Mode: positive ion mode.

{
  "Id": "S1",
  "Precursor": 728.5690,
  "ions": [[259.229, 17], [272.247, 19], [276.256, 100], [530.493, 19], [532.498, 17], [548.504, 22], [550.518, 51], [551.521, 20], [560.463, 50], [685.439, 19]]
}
Ion formula probably C41H78NO9+. This scan alone may not settle the call. It comes off at 7.2 min.

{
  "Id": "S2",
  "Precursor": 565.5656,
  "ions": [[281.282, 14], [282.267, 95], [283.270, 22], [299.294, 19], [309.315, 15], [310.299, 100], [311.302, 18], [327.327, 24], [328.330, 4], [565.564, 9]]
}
Candidate ion formulas, none certain: C36H73N2O2+ (score 0.20, explains 55%). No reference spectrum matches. It comes off at 7.4 min.

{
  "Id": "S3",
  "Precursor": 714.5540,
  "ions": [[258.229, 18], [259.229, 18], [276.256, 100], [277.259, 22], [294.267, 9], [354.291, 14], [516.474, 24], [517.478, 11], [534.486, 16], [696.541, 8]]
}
Ion formula probably C40H76NO9+. It comes off at 6.9 min.

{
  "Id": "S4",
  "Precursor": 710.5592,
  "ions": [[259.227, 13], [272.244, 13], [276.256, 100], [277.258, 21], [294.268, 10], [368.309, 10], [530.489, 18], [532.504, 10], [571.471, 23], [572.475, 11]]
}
Ion formula probably C41H76NO8+. This scan alone may not settle the call. It comes off at 7.1 min.

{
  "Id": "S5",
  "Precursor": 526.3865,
  "ions": [[398.262, 5], [416.278, 4], [424.276, 3], [442.293, 6, "C22H40N3O6+ (C6H12 lost)"], [498.391, 45, "C27H52N3O5+ (CO lost)"], [499.394, 15], [508.375, 12, "C28H50N3O5+ (H2O lost)"], [509.376, 7], [524.372, 4], [526.386, 100, "precursor"]]
}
Ion formula probably C28H52N3O6+. It comes off at 6.7 min.

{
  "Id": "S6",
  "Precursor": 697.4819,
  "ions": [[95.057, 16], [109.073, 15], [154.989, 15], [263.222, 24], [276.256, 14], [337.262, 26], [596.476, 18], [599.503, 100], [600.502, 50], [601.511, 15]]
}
C39H70O8P+; most likely C39H69O8P as [M+H]+. No structure assigned. It comes off at 6.6 min.

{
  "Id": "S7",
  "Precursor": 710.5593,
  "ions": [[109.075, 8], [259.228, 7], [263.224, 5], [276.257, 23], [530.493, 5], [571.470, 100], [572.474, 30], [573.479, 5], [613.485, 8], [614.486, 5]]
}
Ion formula probably C41H76NO8+. This scan alone may not settle the call. Much of the strong signal is not assigned to this ion. It comes off at 7.1 min.

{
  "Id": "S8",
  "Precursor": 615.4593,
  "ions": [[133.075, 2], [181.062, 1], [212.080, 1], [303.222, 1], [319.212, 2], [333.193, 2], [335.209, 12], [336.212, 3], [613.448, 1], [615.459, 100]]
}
By mass alone: 133.075 C8H9N2+. Formula: undetermined. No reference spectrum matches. It comes off at 6.9 min.

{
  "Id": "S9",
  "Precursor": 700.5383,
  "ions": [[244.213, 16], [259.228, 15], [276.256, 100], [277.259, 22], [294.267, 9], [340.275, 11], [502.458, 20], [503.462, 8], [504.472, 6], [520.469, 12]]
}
Ion formula probably C39H74NO9+. It comes off at 6.7 min.

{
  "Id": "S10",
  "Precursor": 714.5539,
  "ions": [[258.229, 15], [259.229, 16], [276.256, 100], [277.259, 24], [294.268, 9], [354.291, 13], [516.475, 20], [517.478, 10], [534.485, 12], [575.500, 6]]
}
Ion formula probably C40H76NO9+. It comes off at 6.9 min.

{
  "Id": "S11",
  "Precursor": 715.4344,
  "ions": [[120.942, 20], [497.275, 36], [498.281, 10], [595.472, 59, "C37H64NaO4+"], [596.476, 28], [597.480, 10], [617.456, 100, "C39H62NaO4+ (H3PO4 lost)"], [618.458, 48], [619.464, 9], [715.433, 29, "precursor"]]
}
Ion formula probably C39H65NaO8P+. It comes off at 7.6 min.

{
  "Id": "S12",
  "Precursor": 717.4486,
  "ions": [[120.941, 19], [597.489, 46, "C37H66NaO4+"], [598.487, 28], [599.490, 12], [617.452, 12], [619.469, 100, "C39H64NaO4+ (H3PO4 lost)"], [620.475, 36], [621.482, 14], [714.420, 12], [717.453, 26, "precursor"]]
}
Probably PA 36:5, C39H67O8P, as [M+Na]+. It comes off at 8.3 min.

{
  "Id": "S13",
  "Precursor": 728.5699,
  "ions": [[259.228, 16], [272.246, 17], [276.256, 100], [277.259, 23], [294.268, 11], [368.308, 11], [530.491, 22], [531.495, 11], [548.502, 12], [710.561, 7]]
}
Ion formula probably C41H78NO9+. This scan alone may not settle the call. It comes off at 7.1 min.

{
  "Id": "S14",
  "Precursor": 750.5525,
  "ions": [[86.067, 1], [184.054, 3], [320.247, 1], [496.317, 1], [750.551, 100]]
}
Ion formula probably C41H77NNaO9+. This scan alone may not settle the call. It comes off at 7.1 min.

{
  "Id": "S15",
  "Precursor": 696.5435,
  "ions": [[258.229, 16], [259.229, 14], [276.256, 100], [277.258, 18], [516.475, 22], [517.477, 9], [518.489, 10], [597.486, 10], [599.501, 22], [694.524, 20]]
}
Ion formula probably C40H74NO8+. This ion alone may not settle the call. It comes off at 6.9 min.

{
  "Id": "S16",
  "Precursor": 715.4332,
  "ions": [[107.061, 8], [120.942, 23], [455.212, 7], [595.470, 56, "C37H64NaO4+"], [596.473, 26], [597.478, 7], [617.453, 100, "C39H62NaO4+ (H3PO4 lost)"], [618.456, 47], [619.461, 15], [715.433, 32]]
}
Ion formula probably C39H65NaO8P+. It comes off at 7.7 min.

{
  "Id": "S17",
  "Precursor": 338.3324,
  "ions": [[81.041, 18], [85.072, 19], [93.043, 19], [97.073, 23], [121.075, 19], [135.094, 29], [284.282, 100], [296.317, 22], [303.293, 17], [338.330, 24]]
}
Formula: undetermined. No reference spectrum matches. It comes off at 6.9 min.

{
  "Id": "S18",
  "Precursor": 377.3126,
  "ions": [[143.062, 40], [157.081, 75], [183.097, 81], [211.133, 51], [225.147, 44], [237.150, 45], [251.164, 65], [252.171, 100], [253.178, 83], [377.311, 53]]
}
Formula: undetermined. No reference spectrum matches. It comes off at 7.2 min.

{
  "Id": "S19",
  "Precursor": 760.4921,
  "ions": [[120.941, 29], [163.987, 100], [184.053, 19], [597.488, 48], [598.491, 21], [599.499, 19, "C37H68NaO4+"], [619.469, 88, "C39H64NaO4+"], [620.474, 36], [717.449, 36, "C39H67NaO8P+ (C2H5N lost)"], [760.492, 71, "precursor"]]
}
Probably PE 36:5, C41H72NO8P, as [M+Na]+. This ion alone may not settle the call. It comes off at 7.4 min.

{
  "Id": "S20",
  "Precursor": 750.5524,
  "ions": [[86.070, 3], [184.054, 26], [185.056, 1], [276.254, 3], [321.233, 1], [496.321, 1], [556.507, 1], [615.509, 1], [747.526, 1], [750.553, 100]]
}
Ion formula probably C43H76NO9+. This scan alone may not settle the call. It comes off at 7.2 min.

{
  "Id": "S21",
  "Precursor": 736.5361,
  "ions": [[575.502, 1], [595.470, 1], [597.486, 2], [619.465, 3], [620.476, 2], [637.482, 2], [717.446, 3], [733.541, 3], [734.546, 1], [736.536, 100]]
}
Ion formula probably C40H75NNaO9+. This ion alone may not settle the call. It comes off at 6.9 min.

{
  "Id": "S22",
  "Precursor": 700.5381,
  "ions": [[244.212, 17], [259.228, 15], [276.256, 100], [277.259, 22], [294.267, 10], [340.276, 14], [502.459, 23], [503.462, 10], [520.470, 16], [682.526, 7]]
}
Ion formula probably C39H74NO9+. It comes off at 6.7 min.

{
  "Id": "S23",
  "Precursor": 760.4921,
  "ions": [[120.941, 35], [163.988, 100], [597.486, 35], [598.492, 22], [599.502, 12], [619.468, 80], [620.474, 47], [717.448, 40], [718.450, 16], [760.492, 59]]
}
Ion formula probably C41H72NNaO8P+. This ion alone may not settle the call. It comes off at 7.4 min.

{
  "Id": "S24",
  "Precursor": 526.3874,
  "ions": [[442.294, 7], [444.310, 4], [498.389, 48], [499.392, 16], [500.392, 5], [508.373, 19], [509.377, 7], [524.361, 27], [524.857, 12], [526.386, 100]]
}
Ion formula probably C28H52N3O6+. It comes off at 6.7 min.

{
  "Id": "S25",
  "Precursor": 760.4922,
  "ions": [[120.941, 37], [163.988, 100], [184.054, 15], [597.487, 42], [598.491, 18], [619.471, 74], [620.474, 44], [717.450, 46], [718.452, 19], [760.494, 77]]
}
Neutral losses: C2H8NO4P to 619.471. Formula: undetermined. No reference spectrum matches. It comes off at 7.4 min.

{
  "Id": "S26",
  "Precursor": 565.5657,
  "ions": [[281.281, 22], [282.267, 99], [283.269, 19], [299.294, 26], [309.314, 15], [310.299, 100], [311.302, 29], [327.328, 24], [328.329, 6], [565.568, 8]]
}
Candidate ion formulas, none certain: C36H73N2O2+ (score 0.08, explains 47%). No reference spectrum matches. It comes off at 7.4 min.

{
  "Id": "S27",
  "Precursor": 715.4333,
  "ions": [[120.941, 25], [595.473, 65, "C37H64NaO4+"], [596.475, 29], [597.478, 10], [599.507, 8], [617.453, 100, "C39H62NaO4+ (H3PO4 lost)"], [618.458, 54], [619.459, 10], [621.479, 7], [715.431, 37, "precursor"]]
}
Ion formula probably C39H65NaO8P+. It comes off at 7.7 min.

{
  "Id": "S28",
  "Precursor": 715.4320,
  "ions": [[93.041, 12], [120.942, 14], [497.277, 24, "C28H43NaO4P+"], [595.471, 56, "C37H64NaO4+"], [596.475, 22], [599.505, 15], [617.455, 100, "C39H62NaO4+ (H3PO4 lost)"], [618.456, 44], [621.485, 18], [715.426, 39, "precursor"]]
}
Ion formula probably C39H65NaO8P+. It comes off at 7.6 min.

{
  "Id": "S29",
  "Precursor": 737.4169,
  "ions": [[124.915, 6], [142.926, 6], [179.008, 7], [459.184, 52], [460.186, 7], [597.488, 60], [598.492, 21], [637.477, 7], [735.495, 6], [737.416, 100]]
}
Formula: undetermined. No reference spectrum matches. It comes off at 7.8 min.

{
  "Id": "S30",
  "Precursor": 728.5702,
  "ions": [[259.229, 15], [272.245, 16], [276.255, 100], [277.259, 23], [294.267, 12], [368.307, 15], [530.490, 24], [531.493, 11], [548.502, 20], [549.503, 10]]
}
Ion formula probably C41H78NO9+. This scan alone may not settle the call. It comes off at 7.2 min.

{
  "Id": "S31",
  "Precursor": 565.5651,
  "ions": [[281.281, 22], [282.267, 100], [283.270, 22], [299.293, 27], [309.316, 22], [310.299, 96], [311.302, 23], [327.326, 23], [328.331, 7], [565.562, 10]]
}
Candidate ion formulas, none certain: C36H73N2O2+ (score 0.12, explains 55%). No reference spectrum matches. It comes off at 7.3 min.

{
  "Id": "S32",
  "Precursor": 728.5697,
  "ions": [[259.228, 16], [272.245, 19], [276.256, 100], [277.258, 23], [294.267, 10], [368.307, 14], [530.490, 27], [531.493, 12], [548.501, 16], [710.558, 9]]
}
Ion formula probably C41H78NO9+. This scan alone may not settle the call. It comes off at 7.1 min.

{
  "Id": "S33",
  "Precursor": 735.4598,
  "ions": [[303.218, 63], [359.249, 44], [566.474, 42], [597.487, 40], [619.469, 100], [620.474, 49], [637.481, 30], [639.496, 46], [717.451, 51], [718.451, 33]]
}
Ion formula probably C39H69NaO9P+. This scan alone may not settle the call. It comes off at 7.0 min.

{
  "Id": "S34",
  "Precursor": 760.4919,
  "ions": [[120.941, 35], [163.988, 98], [597.487, 42], [598.489, 22], [619.468, 100], [620.474, 49], [621.473, 15], [717.449, 44, "C39H67NaO8P+ (C2H5N lost)"], [718.453, 20], [760.493, 72, "precursor"]]
}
Ion formula probably C41H72NNaO8P+. This ion alone may not settle the call. It comes off at 7.3 min.

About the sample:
Source given for the study: Several mushrooms species
Instrument: impact HD
Setting: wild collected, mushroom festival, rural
Material: mushroom fruiting body tissue
Extract: methanol
Title: Mount Pisgah Mushrooms 2019 Samples
Tags: Mushrooms, Mount Pisgah
